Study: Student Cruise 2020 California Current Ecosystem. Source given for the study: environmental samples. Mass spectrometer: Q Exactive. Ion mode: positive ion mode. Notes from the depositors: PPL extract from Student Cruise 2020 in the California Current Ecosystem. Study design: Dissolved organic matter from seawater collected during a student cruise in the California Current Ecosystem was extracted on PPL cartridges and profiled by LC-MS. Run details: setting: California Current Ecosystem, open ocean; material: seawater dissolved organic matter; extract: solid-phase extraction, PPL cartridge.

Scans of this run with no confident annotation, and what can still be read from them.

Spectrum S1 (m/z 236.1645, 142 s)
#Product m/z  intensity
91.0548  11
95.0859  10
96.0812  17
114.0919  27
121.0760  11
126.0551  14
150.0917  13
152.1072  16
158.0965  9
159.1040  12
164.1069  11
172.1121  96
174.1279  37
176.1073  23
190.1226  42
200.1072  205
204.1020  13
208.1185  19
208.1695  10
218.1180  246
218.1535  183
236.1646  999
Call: Ion formula C14H22NO2+; adduct and structure open.

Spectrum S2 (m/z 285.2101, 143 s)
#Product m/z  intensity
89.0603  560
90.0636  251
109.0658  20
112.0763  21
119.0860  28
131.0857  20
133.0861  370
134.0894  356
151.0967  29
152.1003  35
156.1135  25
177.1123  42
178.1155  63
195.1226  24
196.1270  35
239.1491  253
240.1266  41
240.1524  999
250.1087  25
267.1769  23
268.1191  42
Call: Ion formula C12H30NO6+; adduct and structure open. The selected precursor is its M+1 isotope peak.

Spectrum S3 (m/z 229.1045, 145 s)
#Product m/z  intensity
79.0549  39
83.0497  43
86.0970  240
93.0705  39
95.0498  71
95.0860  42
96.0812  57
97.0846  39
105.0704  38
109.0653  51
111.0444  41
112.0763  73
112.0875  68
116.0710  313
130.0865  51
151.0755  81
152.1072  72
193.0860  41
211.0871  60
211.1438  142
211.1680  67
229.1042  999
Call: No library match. No confident formula. Small ions: 152.1072 C9H14NO+, 105.0704 C8H9+, 96.0812 C6H10N+, 93.0705 C7H9+, 79.0549 C6H7+.

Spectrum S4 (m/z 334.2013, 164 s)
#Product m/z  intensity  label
83.0498  10  C5H7O+
84.0816  8  C5H10N+
86.0607  10  C4H8NO+
111.0445  13  C6H7O2+
125.0600  7  C7H9O2+
128.0709  10  C6H10NO2+
138.0913  8  C8H12NO+
152.0711  8  C8H10NO2+
156.1020  9  C8H14NO2+
170.0820  8  C8H12NO3+
176.1437  34  C12H18N+
272.1653  11  C17H22NO2+ (C2H6O2 lost)
275.1382  7
281.1384  8
289.1566  8
290.2133  10  C18H28NO2+ (CO2 lost)
316.1260  37
316.1589  21
316.1906  28
317.1121  9
317.1504  14
334.2018  999  precursor
Call: Best ion formula, uncertain: C19H28NO4+. Confidence 0.87.

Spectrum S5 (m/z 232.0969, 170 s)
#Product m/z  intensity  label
83.0496  34  C5H7O+
84.0448  50  C4H6NO+
111.0440  45  C6H7O2+
113.0597  32  C6H9O2+
126.0552  69  C6H8NO2+
128.0705  31  C6H10NO2+
130.0653  274  C9H8N+
135.0803  30  C9H11O+ (C4H3NO2 lost)
138.0550  69  C7H8NO2+ (C6H6O lost)
140.0704  35  C7H10NO2+ (C6H4O lost)
153.0909  35
158.0602  615  C10H8NO+ (C3H6O2 lost)
159.0679  208  C10H9NO+•
170.1176  301
172.1122  36
186.1278  232
187.1445  110
188.1436  29
200.0913  37
214.1238  72
214.1594  183
232.0965  999  precursor
Call: Best ion formula, uncertain: C13H14NO3+. Confidence 0.66.

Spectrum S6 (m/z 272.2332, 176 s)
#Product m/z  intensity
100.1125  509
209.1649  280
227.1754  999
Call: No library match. No confident formula. Mass differences fit C2H7N to 227.1754. Small ions: 100.1125 C6H14N+.

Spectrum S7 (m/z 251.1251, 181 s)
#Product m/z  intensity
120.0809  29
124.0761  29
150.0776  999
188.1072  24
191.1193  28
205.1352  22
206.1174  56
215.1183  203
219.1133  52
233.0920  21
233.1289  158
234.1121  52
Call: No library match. Formula candidates: C10H15N6O2+ (47% of fragment height). Small ions: 150.0776 C6H8N5+.

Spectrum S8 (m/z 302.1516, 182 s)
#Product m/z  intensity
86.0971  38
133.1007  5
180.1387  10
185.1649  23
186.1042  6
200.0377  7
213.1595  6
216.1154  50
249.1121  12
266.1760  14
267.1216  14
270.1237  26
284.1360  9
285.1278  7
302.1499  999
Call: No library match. No confident formula. Mass differences fit HCl to 266.1760. Small ions: 86.0971 C5H12N+. Possible markers: 86.0971 (leucine or isoleucine immonium).

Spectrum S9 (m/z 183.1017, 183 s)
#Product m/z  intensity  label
81.0705  130  C6H9+
93.0704  206  C7H9+ (C3H6O3 lost)
95.0497  112  C6H7O+ (C4H8O2 lost)
95.0861  261  C7H11+ (C3H4O3 lost)
97.0653  190  C6H9O+ (C4H6O2 lost)
99.0446  630  C5H7O2+ (C5H8O lost)
109.1015  148  C8H13+ (C2H2O3 lost)
113.9640  428
119.0858  143  C9H11+ (CH2O2 + H2O lost)
123.0807  399  C8H11O+ (C2H4O2 lost)
124.0760  999
125.0599  445  C7H9O2+ (C3H6O lost)
127.0756  129  C7H11O2+ (C3H4O lost)
131.9744  145
137.0962  364  C9H13O+ (CH2O2 lost)
138.0914  171
147.0806  152  C10H11O+ (2 H2O lost)
155.1067  197  C9H15O2+ (CO lost)
165.0910  379  C10H13O2+ (H2O lost)
165.1029  252
166.0863  328
183.1012  232  precursor
Call: Ion formula C10H15O3+; adduct and structure open. Confidence 1.00.

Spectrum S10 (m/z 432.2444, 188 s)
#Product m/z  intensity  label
87.0450  25
88.0766  23
89.0603  690  C4H9O2+
95.0498  26
127.0399  23
131.0712  21
133.0862  581
177.1124  150  C8H17O4+
195.1236  43  C8H19O5+
239.1492  123  C10H23O6+
283.1753  999  C12H27O7+
334.2754  38
379.1375  22
414.1663  38
432.2382  204
Call: Best ion formula, uncertain: C17H38NO11+. Confidence 0.61.
Ranked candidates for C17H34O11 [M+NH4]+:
  OCCOCCOCCOCCOCCOCCOC1OCC(O)C(O)C1O (in silico) 0.09
  O=C(O)OCCOCCOCCOCCOCCOCCOCCOCCO 0.08
  OCCOCCOCCOCCOCCOCCOC1OC(CO)C(O)C1O (in silico) 0.04
  something else 0.79

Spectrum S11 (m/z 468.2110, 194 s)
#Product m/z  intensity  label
87.0446  41  C4H7O2+
89.0603  999  C4H9O2+
126.0553  29
133.0862  768
138.0549  38
177.1123  236  C8H17O4+
221.1385  34
239.1491  21
283.1753  57  C12H27O7+
327.2024  39
371.2277  940
388.2546  109
468.2144  121  precursor
Call: [M+NH4]+ of C16H34O12S; best candidate, uncertain: O=S(=O)(O)OCCOCCOCCOCCOCCOCCOCCOCCO. Confidence 0.66.
Ranked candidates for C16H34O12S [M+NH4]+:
  O=S(=O)(O)OCCOCCOCCOCCOCCOCCOCCOCCO 0.66
  something else 0.34

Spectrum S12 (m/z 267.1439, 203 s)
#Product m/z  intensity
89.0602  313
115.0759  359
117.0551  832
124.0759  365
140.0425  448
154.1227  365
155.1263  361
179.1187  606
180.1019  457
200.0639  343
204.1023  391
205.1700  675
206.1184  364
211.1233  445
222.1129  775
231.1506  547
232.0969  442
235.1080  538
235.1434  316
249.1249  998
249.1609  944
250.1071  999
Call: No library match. No confident formula. Small ions: 124.0759 C7H10NO+, 117.0551 C5H9O3+, 115.0759 C6H11O2+, 89.0602 C4H9O2+. Possible markers: 89.0602 (polyethylene glycol unit).

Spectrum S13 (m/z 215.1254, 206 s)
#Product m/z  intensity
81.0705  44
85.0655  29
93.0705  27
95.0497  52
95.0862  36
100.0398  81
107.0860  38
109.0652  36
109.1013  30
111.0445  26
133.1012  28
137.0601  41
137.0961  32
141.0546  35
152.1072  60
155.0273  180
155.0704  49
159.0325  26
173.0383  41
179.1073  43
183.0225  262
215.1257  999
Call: Ion formula C9H20NaO4+; adduct and structure open. This ion alone may not settle the call.

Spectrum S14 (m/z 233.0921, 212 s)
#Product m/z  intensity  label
91.0548  7  C7H7+
95.0496  12  C6H7O+
145.1016  9
155.0704  8  C8H11O3+ (C4H2N2 lost)
159.0919  14  C10H11N2+ (C2H2O3 lost)
163.0867  6  C9H11N2O+ (C3H2O2 lost)
172.0628  16  C10H8N2O+•
174.0914  7  C11H12NO+ (CHNO2 lost)
187.0871  10  C11H11N2O+ (CH2O2 lost)
188.1071  41
189.1021  7  C11H13N2O+ (CO2 lost)
190.0739  9  C10H10N2O2+•
190.1225  7
201.1020  10
205.1335  21
214.9635  17
215.0826  25  C12H11N2O2+ (H2O lost)
215.1187  33
215.9786  15
216.1020  30
223.0709  12
233.0923  999  precursor
Call: C12H13N2O3+; most likely C12H12N2O3 as [M+H]+. No structure assigned. Confidence 0.76.
Ranked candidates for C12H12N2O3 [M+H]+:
  nalidixic acid, CCn1cc(C(=O)O)c(=O)c2ccc(C)nc21 0.16
  something else 0.84

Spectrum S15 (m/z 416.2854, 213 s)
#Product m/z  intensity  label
85.0290  81  C4H5O2+
87.0448  55  C4H7O2+
89.0603  999  C4H9O2+
99.0446  37
103.0393  121  C4H7O3+
103.0759  26
111.0446  26
131.0705  43  C6H11O3+
133.0861  875
151.0969  28
177.1121  244  C8H17O4+
221.1393  42  C10H21O5+
239.1490  343  C10H23O6+
283.1743  65
318.2776  68
327.2027  30
345.1342  29
363.1432  47
371.2280  366  C16H35O9+ (C2H7N lost)
381.1131  27
381.1549  30
398.1703  57
Call: C18H42NO9+; most likely C18H38O9 as [M+NH4]+. No structure assigned. Class: Organooxygen compounds. Confidence 0.89.
